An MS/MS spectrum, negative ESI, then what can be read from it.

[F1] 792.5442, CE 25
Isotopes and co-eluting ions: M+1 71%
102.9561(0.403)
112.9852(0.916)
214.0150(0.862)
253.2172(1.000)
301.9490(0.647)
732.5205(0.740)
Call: Tentative composition C41H79NO11P-. This scan alone may not settle the call. Confidence 0.67. Retention 335 s.
Peaks: 253.2172: C16H29O2- | 732.5205: C39H75NO9P- (loss of C2H4O2)

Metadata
Source: Homo sapiens
MS platform: ABI Sciex 6600 TripleTOF
Run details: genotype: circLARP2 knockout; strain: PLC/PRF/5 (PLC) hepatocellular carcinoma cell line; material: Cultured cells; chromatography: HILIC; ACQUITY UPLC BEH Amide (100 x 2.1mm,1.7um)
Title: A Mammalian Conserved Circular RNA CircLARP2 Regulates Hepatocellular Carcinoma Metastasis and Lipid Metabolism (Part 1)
